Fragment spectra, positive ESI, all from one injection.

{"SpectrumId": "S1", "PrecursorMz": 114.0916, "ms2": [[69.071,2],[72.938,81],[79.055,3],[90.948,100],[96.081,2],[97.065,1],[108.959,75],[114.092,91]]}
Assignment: Tentative composition C6H12NO+. Some main peaks are unassigned, so the spectrum may be mixed. Retention time: 35.1 min.

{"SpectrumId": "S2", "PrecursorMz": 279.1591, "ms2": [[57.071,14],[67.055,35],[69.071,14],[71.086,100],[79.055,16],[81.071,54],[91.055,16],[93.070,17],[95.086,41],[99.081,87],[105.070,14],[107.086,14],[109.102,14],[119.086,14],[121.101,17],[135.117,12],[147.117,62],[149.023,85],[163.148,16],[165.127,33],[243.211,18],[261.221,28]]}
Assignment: Neutral losses: C5H8O4 to 147.117. Peaks explained: 99.081 C6H11O+, 71.086 C5H11+. C16H23O4+; most likely C16H22O4 as [M+H]+. No structure assigned. Retention time: 35.1 min.

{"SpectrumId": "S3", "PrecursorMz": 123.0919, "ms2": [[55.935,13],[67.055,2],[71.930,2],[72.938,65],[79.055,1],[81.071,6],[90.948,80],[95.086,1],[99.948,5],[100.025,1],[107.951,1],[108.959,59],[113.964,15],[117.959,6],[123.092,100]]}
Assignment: Likely inorganic or metal-containing ion. This scan alone may not settle the call. Retention time: 35.1 min.

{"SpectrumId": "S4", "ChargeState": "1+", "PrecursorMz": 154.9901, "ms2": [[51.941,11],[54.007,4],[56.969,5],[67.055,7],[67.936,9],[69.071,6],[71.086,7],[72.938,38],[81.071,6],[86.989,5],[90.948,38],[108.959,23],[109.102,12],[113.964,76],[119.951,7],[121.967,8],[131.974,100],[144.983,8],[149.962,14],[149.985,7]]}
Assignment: Likely inorganic or metal-containing ion. Retention time: 35.1 min.

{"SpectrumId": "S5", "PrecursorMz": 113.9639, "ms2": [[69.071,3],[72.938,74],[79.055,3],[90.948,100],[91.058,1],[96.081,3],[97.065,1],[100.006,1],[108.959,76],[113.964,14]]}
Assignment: Reads as iron adduct ion (FeC2H4NO+). Retention time: 35.1 min.

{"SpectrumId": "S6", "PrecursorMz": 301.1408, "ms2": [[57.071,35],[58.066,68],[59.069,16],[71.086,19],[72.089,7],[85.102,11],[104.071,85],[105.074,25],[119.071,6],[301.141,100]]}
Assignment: Ion formula C16H22NaO4+; adduct and structure open. This ion alone may not settle the call. Retention time: 35.2 min.

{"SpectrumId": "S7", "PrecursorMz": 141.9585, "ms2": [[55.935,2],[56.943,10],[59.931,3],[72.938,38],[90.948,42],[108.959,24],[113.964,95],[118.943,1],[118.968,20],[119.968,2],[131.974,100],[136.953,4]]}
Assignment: Likely inorganic or metal-containing ion. Retention time: 35.2 min.

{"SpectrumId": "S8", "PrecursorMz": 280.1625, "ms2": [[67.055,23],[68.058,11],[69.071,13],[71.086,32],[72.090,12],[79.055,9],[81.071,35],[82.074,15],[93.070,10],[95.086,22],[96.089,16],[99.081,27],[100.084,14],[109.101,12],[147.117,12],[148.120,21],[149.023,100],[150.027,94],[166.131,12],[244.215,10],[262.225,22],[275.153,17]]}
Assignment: Neutral losses: C5H8O4 to 148.120. C16H23O4+; most likely C16H22O4 as [M+H]+. No structure assigned. The selected precursor is its M+1 isotope peak. Retention time: 35.2 min.

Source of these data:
Mass spectrometer: Q Exactive
Sample metadata: method: iterative inclusion list acquisition; material: sewage sludge
Study: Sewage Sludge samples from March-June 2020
